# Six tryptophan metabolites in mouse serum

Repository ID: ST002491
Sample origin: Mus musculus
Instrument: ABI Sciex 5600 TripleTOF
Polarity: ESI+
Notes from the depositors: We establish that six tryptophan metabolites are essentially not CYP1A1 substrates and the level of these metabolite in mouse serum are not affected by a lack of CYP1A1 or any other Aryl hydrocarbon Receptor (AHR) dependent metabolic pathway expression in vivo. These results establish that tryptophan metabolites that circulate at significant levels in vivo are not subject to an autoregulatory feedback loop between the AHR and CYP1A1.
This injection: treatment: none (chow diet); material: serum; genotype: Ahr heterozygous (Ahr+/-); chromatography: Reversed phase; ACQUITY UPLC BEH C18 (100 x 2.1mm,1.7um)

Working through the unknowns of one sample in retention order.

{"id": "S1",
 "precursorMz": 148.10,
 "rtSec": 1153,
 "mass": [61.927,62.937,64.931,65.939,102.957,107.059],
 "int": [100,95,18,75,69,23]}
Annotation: Likely inorganic or metal-containing ion. (p = 0.80)

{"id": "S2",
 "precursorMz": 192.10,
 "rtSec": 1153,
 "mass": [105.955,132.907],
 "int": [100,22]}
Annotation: Likely inorganic or metal-containing ion. This scan alone may not settle the call. (p = 0.78)

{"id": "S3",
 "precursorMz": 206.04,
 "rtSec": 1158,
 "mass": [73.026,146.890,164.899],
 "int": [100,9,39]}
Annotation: Likely inorganic or metal-containing ion. This scan alone may not settle the call. (p = 0.78)

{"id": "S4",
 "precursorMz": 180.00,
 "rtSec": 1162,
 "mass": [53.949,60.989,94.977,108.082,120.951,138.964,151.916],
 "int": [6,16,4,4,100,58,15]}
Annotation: Likely inorganic or metal-containing ion. (p = 0.80)

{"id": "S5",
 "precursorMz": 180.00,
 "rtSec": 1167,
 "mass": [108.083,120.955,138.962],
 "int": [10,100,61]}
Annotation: Likely inorganic or metal-containing ion. (p = 0.80)

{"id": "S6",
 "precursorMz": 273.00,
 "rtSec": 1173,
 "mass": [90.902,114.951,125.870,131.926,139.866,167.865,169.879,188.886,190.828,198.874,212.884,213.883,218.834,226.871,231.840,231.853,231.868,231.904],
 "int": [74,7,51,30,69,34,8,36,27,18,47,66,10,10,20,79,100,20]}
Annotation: Likely inorganic or metal-containing ion. This scan alone may not settle the call. (p = 0.78)

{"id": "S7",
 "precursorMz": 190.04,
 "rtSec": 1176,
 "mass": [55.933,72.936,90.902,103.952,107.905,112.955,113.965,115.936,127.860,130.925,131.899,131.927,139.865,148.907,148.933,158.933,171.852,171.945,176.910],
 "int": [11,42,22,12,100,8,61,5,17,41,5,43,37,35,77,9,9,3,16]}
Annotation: Likely inorganic or metal-containing ion. This scan alone may not settle the call. (p = 0.78)

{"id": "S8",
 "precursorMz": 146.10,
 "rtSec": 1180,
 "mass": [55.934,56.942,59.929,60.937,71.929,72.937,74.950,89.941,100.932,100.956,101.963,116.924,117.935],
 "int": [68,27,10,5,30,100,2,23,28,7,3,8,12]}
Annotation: Likely inorganic or metal-containing ion. (p = 0.80)
